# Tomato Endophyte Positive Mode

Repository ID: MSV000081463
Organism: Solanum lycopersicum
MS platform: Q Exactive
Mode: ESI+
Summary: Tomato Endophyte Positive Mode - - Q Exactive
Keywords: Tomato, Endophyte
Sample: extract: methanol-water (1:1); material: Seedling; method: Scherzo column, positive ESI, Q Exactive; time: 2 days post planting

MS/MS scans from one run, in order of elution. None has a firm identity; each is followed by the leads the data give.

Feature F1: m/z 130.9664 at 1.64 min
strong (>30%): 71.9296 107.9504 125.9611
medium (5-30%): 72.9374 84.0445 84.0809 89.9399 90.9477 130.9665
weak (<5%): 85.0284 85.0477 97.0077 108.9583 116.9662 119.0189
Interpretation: Likely inorganic or metal-containing ion.

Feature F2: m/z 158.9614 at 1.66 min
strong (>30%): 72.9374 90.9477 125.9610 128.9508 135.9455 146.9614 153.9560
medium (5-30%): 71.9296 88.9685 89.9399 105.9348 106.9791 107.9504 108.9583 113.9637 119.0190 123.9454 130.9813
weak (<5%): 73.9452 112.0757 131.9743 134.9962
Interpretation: Likely inorganic or metal-containing ion.

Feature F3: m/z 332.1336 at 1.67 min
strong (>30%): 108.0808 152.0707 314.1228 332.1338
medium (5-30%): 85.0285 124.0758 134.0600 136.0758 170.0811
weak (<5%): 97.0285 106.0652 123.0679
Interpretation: Tentatively Pyridoxine + O-Hex, Cc1ncc(COC2OC(CO)C(O)C(O)C2O)c(CO)c1O or a related isomer (C14H21NO8, [M+H]+).
Structure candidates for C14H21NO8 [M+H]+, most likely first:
Pyridoxine + O-Hex, Cc1ncc(COC2OC(CO)C(O)C(O)C2O)c(CO)c1O: 0.24
Cc1ncc(COCC2OC(O)C(O)C(O)C2O)c(CO)c1O: 0.06
Cc1ncc(COC2(CO)OC(CO)C(O)C2O)c(CO)c1O: 0.04
something else: 0.66
Peaks:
85.0285 C4H5O2+
108.0808 C7H10N+
124.0758 C7H10NO+
134.0600 C8H8NO+
136.0758 C8H10NO+
152.0707 C8H10NO2+
170.0811 C8H12NO3+
314.1228 C14H20NO7+ loss of H2O
332.1338 precursor

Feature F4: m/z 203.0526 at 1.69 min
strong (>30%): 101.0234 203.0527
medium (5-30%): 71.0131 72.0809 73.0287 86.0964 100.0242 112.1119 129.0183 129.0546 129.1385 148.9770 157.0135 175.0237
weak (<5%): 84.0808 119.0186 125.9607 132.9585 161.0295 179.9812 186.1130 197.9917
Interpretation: By mass alone: 157.0135 C6H5O5+, 73.0287 C3H5O2+.

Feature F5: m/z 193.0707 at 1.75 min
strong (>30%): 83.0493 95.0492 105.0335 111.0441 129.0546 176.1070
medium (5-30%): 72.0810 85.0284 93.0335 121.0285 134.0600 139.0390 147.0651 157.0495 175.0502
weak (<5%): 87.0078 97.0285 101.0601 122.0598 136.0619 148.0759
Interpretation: The ion is C7H13O6+. Likely class: Organooxygen compounds.
Peaks:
83.0493 C5H7O+
85.0284 C4H5O2+
93.0335 C6H5O+
95.0492 C6H7O+ loss of CH6O5
111.0441 C6H7O2+ loss of CH6O4
121.0285 C7H5O2+ loss of H8O4
129.0546 C6H9O3+ loss of CH2O2 + H2O
139.0390 C7H7O3+ loss of 3 H2O
147.0651 C6H11O4+ loss of CH2O2
157.0495 C7H9O4+ loss of 2 H2O

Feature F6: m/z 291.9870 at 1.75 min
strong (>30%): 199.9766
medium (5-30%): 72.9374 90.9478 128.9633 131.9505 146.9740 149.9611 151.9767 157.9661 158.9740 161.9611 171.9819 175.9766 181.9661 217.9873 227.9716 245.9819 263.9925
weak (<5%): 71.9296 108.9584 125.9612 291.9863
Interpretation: Likely inorganic or metal-containing ion.

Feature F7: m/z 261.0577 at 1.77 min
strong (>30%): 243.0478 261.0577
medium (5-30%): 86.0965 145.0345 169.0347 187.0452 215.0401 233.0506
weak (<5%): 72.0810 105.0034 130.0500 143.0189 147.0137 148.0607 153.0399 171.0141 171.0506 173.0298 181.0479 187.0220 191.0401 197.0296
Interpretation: Neutral losses: H2O to 243.0478.

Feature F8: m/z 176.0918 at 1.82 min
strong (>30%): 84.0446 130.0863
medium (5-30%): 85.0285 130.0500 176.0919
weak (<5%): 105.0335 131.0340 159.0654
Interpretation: Likely Poly(gamma-ethyl L-glutamate), CCOC(=O)CCC(N)C(=O)O (C7H13NO4, [M+H]+). Likely class: Carboxylic acids and derivatives.
Structure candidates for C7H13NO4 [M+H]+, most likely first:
Poly(gamma-ethyl L-glutamate), CCOC(=O)CCC(N)C(=O)O: 0.77
something else: 0.23
Peaks:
84.0446 C4H6NO+ loss of C3H8O3
85.0285 C4H5O2+ loss of C3H9NO2
105.0335 C7H5O+ loss of H9NO3
130.0500 C5H8NO3+ loss of C2H6O
130.0863 C6H12NO2+ loss of CH2O2
131.0340 C5H7O4+ loss of C2H7N
176.0919 precursor

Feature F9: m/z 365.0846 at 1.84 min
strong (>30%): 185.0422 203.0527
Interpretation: Tentatively Caffeic acid hexoside, O=C(C=Cc1ccc(O)c(O)c1)OC1OC(CO)C(O)C(O)C1O or a related isomer (C15H18O9, [M+Na]+).
Structure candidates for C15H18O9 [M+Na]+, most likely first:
Caffeic acid hexoside, O=C(C=Cc1ccc(O)c(O)c1)OC1OC(CO)C(O)C(O)C1O: 0.22
something else: 0.78
Peaks:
185.0422 C6H10NaO5+
203.0527 C6H12NaO6+

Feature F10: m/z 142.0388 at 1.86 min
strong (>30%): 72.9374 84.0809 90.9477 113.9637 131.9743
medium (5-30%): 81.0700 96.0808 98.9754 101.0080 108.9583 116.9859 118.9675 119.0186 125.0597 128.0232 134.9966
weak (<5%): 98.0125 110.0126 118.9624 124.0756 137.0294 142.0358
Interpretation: No annotation.

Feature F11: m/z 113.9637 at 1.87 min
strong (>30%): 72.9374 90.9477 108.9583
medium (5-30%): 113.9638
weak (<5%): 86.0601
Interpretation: Probably not a sample metabolite as such: iron adduct ion, FeC2H4NO+.

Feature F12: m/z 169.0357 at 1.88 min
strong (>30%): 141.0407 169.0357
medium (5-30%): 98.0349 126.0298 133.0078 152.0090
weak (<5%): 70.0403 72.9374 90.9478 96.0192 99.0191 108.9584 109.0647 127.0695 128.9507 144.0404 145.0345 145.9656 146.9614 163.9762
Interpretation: Likely Uric acid, O=c1[nH]c(=O)c2[nH]c(O)nc2[nH]1 (C5H4N4O3, [M+H]+). Likely class: Imidazopyrimidines.
Structure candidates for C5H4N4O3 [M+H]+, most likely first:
Uric acid, O=c1[nH]c(=O)c2[nH]c(O)nc2[nH]1: 0.87
2,4-dihydro-1H-pyrazolo[4,3-d]pyrimidine-3,5,7-trione, O=c1[nH]c(=O)c2[nH][nH]c(=O)c2[nH]1: 0.04
something else: 0.09
Peaks:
96.0192 C3H2N3O+ loss of C2H3NO2
98.0349 C3H4N3O+ loss of C2HNO2
99.0191 C3H3N2O2+ loss of C2H2N2O
126.0298 C4H4N3O2+ loss of HNCO
141.0407 C4H5N4O2+ loss of CO
169.0357 precursor

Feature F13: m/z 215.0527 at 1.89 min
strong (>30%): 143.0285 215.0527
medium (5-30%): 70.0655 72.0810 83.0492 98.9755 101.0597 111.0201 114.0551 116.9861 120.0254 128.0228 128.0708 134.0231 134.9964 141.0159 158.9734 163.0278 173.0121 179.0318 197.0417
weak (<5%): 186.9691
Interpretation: Neutral losses: H2O to 197.0417, 2 H2O to 179.0318. By mass alone: 101.0597 C5H9O2+, 83.0492 C5H7O+.

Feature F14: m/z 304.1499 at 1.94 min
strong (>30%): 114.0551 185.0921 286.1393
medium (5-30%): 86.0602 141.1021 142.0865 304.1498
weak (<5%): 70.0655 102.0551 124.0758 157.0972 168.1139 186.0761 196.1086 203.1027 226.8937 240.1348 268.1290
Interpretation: Likely Nicotianamine, NC(CCNC(CCN1CCC1C(=O)O)C(=O)O)C(=O)O (C12H21N3O6, [M+H]+).
Structure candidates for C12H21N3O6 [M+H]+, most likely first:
Nicotianamine, NC(CCNC(CCN1CCC1C(=O)O)C(=O)O)C(=O)O: 0.76
something else: 0.24
Peaks:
70.0655 C4H8N+
86.0602 C4H8NO+
114.0551 C5H8NO2+
141.1021 C7H13N2O+
142.0865 C7H12NO2+
157.0972 C7H13N2O2+
185.0921 C8H13N2O3+
286.1393 C12H20N3O5+ loss of H2O
304.1498 precursor

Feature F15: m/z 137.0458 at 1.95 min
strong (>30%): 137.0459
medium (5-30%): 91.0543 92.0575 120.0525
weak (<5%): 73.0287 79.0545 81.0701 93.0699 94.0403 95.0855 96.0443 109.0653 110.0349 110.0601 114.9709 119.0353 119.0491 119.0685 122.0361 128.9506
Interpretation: Likely formula C5H4N4O ([M+H]+, ion C5H5N4O+).

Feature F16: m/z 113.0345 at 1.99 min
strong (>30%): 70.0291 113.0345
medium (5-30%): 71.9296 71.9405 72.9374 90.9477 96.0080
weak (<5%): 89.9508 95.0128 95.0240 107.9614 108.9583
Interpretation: Likely Uracil, O=c1cc[nH]c(=O)[nH]1 (C4H4N2O2, [M+H]+).
Structure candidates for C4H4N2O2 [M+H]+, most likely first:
Uracil, O=c1cc[nH]c(=O)[nH]1: 0.84
something else: 0.16
Peaks:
70.0291 C3H4NO+ loss of HNCO
95.0240 C4H3N2O+ loss of H2O
96.0080 C4H2NO2+ loss of NH3
113.0345 precursor

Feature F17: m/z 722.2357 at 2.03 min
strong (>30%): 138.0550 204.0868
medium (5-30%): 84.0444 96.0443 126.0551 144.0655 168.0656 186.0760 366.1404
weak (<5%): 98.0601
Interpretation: Tentatively CC(=O)NC1C(O)OC(CO)C(O)C1OC1OC(C(=O)O)C(OC2OC(CO)C(OC3OC(CO)C(O)C(O)C3O)C(O)C2O)C(O)C1O or a related isomer (C26H43NO22, [M+H]+).
Peaks:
84.0444 C4H6NO+
96.0443 C5H6NO+
98.0601 C5H8NO+
126.0551 C6H8NO2+
138.0550 C7H8NO2+
144.0655 C6H10NO3+
168.0656 C8H10NO3+
186.0760 C8H12NO4+
204.0868 C8H14NO5+
366.1404 C14H24NO10+

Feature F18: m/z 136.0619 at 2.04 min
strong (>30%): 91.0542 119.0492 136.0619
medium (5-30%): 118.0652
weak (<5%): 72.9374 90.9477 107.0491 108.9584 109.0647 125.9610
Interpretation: The ion is C5H6N5+. Some main peaks are unassigned, so the spectrum may be mixed.

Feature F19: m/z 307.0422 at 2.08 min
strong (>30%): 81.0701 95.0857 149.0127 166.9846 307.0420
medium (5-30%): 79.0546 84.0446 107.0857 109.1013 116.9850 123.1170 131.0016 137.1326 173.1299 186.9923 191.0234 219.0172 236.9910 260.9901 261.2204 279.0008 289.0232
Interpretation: Best ion formula, uncertain: C9H16KO9+. This ion alone may not settle the call.

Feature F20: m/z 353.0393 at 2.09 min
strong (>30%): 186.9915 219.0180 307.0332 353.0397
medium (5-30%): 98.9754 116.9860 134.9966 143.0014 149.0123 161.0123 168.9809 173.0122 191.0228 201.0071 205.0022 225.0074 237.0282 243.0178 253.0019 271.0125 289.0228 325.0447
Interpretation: Likely metal adduct ion.

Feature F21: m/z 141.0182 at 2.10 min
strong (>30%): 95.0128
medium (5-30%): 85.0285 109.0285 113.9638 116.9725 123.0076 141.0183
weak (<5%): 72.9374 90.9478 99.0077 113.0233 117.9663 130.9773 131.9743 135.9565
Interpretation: Likely formula C6H4O4 ([M+H]+, ion C6H5O4+).
Structure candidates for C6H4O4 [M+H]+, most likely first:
2-(furan-2-yl)-2-oxoacetic acid, O=C(O)C(=O)c1ccco1: 0.13
something else: 0.87
Peaks:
85.0285 C4H5O2+ loss of C2O2
95.0128 C5H3O2+ loss of CH2O2
99.0077 C4H3O3+ loss of C2H2O
141.0183 precursor

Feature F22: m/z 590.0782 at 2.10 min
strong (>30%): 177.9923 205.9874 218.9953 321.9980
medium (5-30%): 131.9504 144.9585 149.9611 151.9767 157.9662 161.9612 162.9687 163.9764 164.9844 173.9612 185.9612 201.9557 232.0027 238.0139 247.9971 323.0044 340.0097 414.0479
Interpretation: Formula candidates: C17H26N3O16P2+, score 0.80. If right, neutral C17H25N3O16P2, [M+H]+. Assuming C17H26N3O16P2+: main product ions: 232.0027 C6H8N3O3P2+, 205.9874 C4H6N3O3P2+, 201.9557 C4H2N3O3P2+. Neutral losses: C6H8O6 to 414.0479.
